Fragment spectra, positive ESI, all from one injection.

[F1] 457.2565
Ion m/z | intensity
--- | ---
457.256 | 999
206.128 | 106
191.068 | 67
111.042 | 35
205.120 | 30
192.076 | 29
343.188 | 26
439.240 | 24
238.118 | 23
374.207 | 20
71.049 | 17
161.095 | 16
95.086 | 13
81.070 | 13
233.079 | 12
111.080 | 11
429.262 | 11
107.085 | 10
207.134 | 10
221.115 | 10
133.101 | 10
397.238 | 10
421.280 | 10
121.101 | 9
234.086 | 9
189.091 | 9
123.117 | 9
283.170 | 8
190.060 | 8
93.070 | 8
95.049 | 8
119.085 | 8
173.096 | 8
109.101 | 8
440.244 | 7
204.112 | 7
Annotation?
Likely formula C25H38O6 ([M+Na]+, ion C25H38NaO6+). A better scan would help confirm this. Retention time: 279 s.
Peak formulas, by exact mass: 71.049 C4H7O+; 81.070 C6H9+; 93.070 C7H9+; 95.049 C6H7O+; 95.086 C7H11+; 107.085 C8H11+; 109.101 C8H13+; 111.042 C4H8NaO2+; 111.080 C7H11O+; 119.085 C9H11+; 123.117 C9H15+; 133.101 C10H13+; 161.095 C9H14NaO+; 173.096 C12H13O+; 189.091 C12H13O2+; 191.068 C9H12NaO3+; 205.120 C11H18NaO2+; 221.115 C11H18NaO3+; 233.079 C11H14NaO4+; 283.170 C19H23O2+; 343.188 C19H28NaO4+; 374.207 C20H31NaO5+•; 397.238 C25H33O4+ loss of H5NaO2; 429.262 C24H38NaO5+ loss of CO; 457.256 precursor

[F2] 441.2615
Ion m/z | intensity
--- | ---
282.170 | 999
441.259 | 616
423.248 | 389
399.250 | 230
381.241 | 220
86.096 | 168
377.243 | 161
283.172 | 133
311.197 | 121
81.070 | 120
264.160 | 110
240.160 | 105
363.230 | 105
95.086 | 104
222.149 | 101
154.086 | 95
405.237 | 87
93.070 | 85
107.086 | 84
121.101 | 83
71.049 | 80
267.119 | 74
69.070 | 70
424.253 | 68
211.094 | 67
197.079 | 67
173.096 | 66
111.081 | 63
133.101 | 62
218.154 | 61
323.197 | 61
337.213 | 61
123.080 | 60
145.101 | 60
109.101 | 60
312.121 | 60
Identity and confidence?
Neutral losses: C2H4O2 to 381.241. Small ions: 154.086 C8H12NO2+, 145.101 C11H13+, 133.101 C10H13+, 123.080 C8H11O+, 111.081 C7H11O+, 109.101 C8H13+, 107.086 C8H11+, 95.086 C7H11+, 93.070 C7H9+, 86.096 C5H12N+, 81.070 C6H9+, 71.049 C4H7O+, 69.070 C5H9+. Tentative formulas, best first: C22H37N2O7+ (score 0.14, explains 85%). Retention time: 271 s.

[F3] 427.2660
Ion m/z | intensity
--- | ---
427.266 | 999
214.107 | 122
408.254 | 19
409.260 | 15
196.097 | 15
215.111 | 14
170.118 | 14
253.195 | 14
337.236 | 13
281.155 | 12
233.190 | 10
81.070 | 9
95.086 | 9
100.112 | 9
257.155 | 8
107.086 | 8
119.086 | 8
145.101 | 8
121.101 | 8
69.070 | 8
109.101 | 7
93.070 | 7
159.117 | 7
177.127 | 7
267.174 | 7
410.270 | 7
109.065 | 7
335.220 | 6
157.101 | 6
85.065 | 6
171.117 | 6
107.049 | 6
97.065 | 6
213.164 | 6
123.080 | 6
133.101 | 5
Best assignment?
Ion formula probably C21H40NaO7+. This ion alone may not settle the call. Retention time: 272 s.

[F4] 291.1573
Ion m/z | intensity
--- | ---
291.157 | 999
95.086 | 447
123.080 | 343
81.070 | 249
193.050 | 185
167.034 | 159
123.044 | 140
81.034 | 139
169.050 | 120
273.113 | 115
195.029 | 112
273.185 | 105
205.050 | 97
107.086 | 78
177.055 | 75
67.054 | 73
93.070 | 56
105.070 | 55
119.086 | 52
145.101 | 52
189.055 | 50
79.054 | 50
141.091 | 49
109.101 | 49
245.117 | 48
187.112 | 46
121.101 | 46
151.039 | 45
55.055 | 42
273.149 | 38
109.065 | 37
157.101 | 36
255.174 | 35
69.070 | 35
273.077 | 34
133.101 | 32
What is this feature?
Ion formula probably C15H24NaO4+. This ion alone may not settle the call. Retention time: 282 s.
Peak formulas, by exact mass: 55.055 C4H7+; 67.054 C5H7+; 69.070 C5H9+; 79.054 C6H7+; 81.034 C5H5O+; 81.070 C6H9+; 93.070 C7H9+; 95.086 C7H11+; 105.070 C8H9+; 107.086 C8H11+; 109.065 C7H9O+; 109.101 C8H13+; 119.086 C9H11+; 123.044 C7H7O2+; 123.080 C8H11O+; 133.101 C10H13+; 141.091 C8H13O2+; 145.101 C11H13+; 151.039 C8H7O3+; 157.101 C12H13+; 169.050 C8H9O4+; 187.112 C13H15O+; 291.157 precursor

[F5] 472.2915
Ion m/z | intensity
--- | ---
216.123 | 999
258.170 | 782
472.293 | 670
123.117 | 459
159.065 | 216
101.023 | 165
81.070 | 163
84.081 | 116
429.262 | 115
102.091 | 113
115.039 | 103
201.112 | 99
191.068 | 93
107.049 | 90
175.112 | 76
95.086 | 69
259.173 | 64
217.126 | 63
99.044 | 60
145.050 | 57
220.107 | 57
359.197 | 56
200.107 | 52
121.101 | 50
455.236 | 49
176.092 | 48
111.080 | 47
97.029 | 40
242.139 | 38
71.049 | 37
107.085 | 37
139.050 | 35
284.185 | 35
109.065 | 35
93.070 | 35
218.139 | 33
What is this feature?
Ion formula probably C24H42NO8+. A better scan would help confirm this. Retention time: 271 s.
Peak formulas, by exact mass: 81.070 C6H9+; 84.081 C5H10N+; 95.086 C7H11+; 99.044 C5H7O2+; 101.023 C4H5O3+; 102.091 C5H12NO+; 107.049 C7H7O+; 111.080 C7H11O+; 115.039 C5H7O3+; 123.117 C9H15+; 145.050 C6H9O4+; 159.065 C7H11O4+; 175.112 C12H15O+; 176.092 C7H14NO4+; 200.107 C13H14NO+; 201.112 C10H17O4+; 216.123 C10H18NO4+; 258.170 C13H24NO4+; 472.293 precursor

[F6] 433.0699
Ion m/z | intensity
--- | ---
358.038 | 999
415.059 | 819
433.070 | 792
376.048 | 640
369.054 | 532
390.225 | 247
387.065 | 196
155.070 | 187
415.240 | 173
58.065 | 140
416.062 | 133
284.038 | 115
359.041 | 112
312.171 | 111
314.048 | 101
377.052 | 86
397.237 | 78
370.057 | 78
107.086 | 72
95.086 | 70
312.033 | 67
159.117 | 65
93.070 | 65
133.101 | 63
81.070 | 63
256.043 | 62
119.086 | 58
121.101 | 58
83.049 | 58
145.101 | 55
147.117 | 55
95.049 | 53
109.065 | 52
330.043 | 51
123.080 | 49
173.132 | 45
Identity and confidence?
Likely formula C19H16N2O8S ([M+H]+, ion C19H17N2O8S+). A better scan would help confirm this. Retention time: 273 s.
Peak formulas, by exact mass: 58.065 C3H8N+; 81.070 C6H9+; 83.049 C5H7O+; 93.070 C7H9+; 95.049 C6H7O+; 95.086 C7H11+; 107.086 C8H11+; 109.065 C7H9O+; 119.086 C9H11+; 123.080 C8H11O+; 145.101 C11H13+; 155.070 C8H11O3+; 256.043 C14H10NO2S+; 284.038 C15H10NO3S+; 312.033 C16H10NO4S+; 314.048 C16H12NO4S+; 330.043 C16H12NO5S+; 358.038 C17H12NO6S+ loss of C2H5NO2; 369.054 C18H13N2O5S+ loss of CH2O2 + H2O; 376.048 C17H14NO7S+ loss of C2H3NO; 387.065 C18H15N2O6S+ loss of CH2O2; 415.059 C19H15N2O7S+ loss of H2O; 433.070 precursor

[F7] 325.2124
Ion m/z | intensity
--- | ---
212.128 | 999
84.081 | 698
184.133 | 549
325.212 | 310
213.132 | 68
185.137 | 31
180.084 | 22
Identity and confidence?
Tentative formulas, best first: C17H29N2O4+ (score 0.80, explains 79%). The first would be C17H28N2O4 as [M+H]+. If C17H29N2O4+: fragments: 212.128 C11H18NO3+, 184.133 C10H18NO2+, 84.081 C5H10N+. Retention time: 281 s.

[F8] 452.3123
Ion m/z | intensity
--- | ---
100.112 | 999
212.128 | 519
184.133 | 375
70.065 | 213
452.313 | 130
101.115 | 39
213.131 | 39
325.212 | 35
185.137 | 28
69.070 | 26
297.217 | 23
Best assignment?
Likely formula C24H41N3O5 ([M+H]+, ion C24H42N3O5+). Class: Peptidomimetics. Retention time: 275 s.
Peak formulas, by exact mass: 70.065 C4H8N+; 100.112 C6H14N+; 184.133 C10H18NO2+; 212.128 C11H18NO3+; 452.313 precursor

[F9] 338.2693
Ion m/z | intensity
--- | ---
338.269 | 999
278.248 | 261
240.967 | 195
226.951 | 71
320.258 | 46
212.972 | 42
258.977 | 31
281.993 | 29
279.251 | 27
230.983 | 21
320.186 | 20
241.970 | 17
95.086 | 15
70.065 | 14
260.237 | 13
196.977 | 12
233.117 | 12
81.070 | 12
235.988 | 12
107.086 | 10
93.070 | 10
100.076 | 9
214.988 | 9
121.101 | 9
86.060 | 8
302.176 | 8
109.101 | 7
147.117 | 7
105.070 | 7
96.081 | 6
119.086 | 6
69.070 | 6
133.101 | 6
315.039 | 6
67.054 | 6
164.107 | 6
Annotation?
Composition C20H36NO3+; not identified further. Retention time: 276 s.

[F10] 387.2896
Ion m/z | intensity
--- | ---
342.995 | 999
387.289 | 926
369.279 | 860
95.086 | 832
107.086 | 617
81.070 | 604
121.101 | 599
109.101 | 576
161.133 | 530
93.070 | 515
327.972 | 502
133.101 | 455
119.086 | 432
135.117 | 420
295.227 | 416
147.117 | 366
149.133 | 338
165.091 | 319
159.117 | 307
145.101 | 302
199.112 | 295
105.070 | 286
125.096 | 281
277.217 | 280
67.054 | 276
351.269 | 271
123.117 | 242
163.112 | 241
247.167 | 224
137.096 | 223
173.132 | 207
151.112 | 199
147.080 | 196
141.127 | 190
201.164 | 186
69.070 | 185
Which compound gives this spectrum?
Composition C25H39O3+; not identified further. Retention time: 278 s.
Peak formulas, by exact mass: 67.054 C5H7+; 69.070 C5H9+; 81.070 C6H9+; 93.070 C7H9+; 95.086 C7H11+; 105.070 C8H9+; 107.086 C8H11+; 109.101 C8H13+; 119.086 C9H11+; 123.117 C9H15+; 125.096 C8H13O+; 133.101 C10H13+; 135.117 C10H15+; 137.096 C9H13O+; 141.127 C9H17O+; 145.101 C11H13+; 147.080 C10H11O+; 147.117 C11H15+; 149.133 C11H17+; 151.112 C10H15O+; 159.117 C12H15+; 161.133 C12H17+; 163.112 C11H15O+; 165.091 C10H13O2+; 173.132 C13H17+; 199.112 C14H15O+; 201.164 C15H21+; 277.217 C18H29O2+; 295.227 C18H31O3+ loss of C7H8; 351.269 C25H35O+ loss of 2 H2O; 369.279 C25H37O2+ loss of H2O; 387.289 precursor

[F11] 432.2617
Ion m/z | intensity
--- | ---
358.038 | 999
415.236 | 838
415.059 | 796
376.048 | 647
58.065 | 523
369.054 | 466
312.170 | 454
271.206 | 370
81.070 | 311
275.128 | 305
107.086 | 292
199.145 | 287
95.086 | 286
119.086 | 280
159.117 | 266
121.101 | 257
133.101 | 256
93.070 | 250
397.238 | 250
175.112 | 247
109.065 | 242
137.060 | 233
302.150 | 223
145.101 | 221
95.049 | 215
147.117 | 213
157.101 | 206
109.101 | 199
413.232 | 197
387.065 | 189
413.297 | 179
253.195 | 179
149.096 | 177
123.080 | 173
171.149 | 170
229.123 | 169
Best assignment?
Ion formula probably C22H34N5O4+. A better scan would help confirm this. Retention time: 275 s.
Peak formulas, by exact mass: 58.065 C3H8N+; 81.070 C6H9+; 93.070 C7H9+; 95.049 C6H7O+; 95.086 C7H11+; 107.086 C8H11+; 109.065 C7H9O+; 109.101 C8H13+; 119.086 C9H11+; 123.080 C8H11O+; 133.101 C10H13+; 137.060 C8H9O2+; 145.101 C11H13+; 147.117 C11H15+; 149.096 C10H13O+; 157.101 C12H13+; 159.117 C12H15+; 171.149 C9H19N2O+; 175.112 C12H15O+; 199.145 C10H19N2O2+; 229.123 C15H17O2+; 253.195 C19H25+; 271.206 C19H27O+; 275.128 C16H19O4+; 302.150 C16H20N3O3+; 312.170 C18H22N3O2+

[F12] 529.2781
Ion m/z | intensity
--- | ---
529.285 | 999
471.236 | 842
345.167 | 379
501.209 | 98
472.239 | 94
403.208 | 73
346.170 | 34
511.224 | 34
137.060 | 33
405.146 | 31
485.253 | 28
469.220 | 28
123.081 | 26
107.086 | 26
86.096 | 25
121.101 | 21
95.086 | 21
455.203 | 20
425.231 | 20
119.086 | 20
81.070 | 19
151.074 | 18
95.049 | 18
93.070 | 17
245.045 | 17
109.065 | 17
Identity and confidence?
Tentative formulas, best first: C23H46O11P+ (score 0.44, explains 73%). Retention time: 284 s.

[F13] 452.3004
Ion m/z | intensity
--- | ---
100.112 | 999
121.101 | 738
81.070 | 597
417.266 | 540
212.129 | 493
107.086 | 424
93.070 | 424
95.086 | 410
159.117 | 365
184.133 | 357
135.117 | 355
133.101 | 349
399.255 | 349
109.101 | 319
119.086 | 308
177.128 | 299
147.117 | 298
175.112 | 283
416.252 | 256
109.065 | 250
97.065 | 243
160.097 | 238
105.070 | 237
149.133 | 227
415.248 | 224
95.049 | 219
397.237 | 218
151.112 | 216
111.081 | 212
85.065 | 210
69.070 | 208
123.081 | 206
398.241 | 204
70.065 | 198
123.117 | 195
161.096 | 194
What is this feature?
Ion formula probably C25H42NO6+. Retention time: 282 s.
Peak formulas, by exact mass: 69.070 C5H9+; 81.070 C6H9+; 85.065 C5H9O+; 93.070 C7H9+; 95.049 C6H7O+; 95.086 C7H11+; 97.065 C6H9O+; 105.070 C8H9+; 107.086 C8H11+; 109.065 C7H9O+; 109.101 C8H13+; 111.081 C7H11O+; 119.086 C9H11+; 123.081 C8H11O+; 123.117 C9H15+; 133.101 C10H13+; 135.117 C10H15+; 147.117 C11H15+; 149.133 C11H17+; 151.112 C10H15O+; 159.117 C12H15+; 160.097 C7H14NO3+; 161.096 C11H13O+; 175.112 C12H15O+; 177.128 C12H17O+; 184.133 C10H18NO2+; 212.129 C11H18NO3+; 399.255 C25H35O4+ loss of 2 H2O + NH3

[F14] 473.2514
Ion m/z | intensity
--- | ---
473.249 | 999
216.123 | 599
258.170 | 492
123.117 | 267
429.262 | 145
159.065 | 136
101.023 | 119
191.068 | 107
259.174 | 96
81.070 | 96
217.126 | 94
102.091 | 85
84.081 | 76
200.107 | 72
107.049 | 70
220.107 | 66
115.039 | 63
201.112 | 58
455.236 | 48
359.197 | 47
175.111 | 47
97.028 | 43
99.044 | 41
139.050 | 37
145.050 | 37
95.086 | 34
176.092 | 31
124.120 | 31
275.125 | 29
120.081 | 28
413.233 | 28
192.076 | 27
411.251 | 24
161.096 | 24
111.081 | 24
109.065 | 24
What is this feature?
Neutral losses: CO2 to 429.262. Small ions: 159.065 C7H11O4+, 145.050 C6H9O4+, 139.050 C6H7N2O2+, 123.117 C9H15+, 115.039 C5H7O3+, 107.049 C7H7O+, 102.091 C5H12NO+, 101.023 C4H5O3+, 99.044 C5H7O2+, 97.028 C5H5O2+, 95.086 C7H11+, 84.081 C5H10N+, 81.070 C6H9+. Retention time: 271 s.

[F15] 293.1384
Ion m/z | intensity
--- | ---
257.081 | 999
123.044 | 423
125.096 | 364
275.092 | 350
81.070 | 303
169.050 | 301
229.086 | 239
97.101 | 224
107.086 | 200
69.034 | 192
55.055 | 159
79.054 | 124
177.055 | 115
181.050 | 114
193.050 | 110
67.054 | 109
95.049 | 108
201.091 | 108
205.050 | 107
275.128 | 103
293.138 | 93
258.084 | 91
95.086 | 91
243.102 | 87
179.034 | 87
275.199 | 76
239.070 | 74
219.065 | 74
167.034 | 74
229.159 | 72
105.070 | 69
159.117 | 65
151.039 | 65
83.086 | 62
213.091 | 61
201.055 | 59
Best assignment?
Composition C16H21O5+; not identified further. Retention time: 274 s.
Peak formulas, by exact mass: 55.055 C4H7+; 67.054 C5H7+; 69.034 C4H5O+; 79.054 C6H7+; 81.070 C6H9+; 83.086 C6H11+; 95.049 C6H7O+; 95.086 C7H11+; 97.101 C7H13+; 105.070 C8H9+; 107.086 C8H11+; 123.044 C7H7O2+; 125.096 C8H13O+; 151.039 C8H7O3+; 159.117 C12H15+; 167.034 C8H7O4+; 169.050 C8H9O4+; 177.055 C10H9O3+; 179.034 C9H7O4+; 181.050 C9H9O4+; 193.050 C10H9O4+; 201.091 C13H13O2+ loss of C3H8O3; 205.050 C11H9O4+ loss of C5H12O; 213.091 C14H13O2+ loss of C2H8O3; 219.065 C12H11O4+ loss of C4H10O; 229.086 C14H13O3+ loss of C2H8O2; 243.102 C15H15O3+ loss of CH6O2; 275.128 C16H19O4+ loss of H2O; 293.138 precursor

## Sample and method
Organism: Alternaria
Acquired on: Q Exactive
Material: fungal culture extract
Extract: ethyl acetate
Method: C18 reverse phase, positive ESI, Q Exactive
Time: 3 weeks
Title: Chemical and Genetic Fungal Diversity
Repository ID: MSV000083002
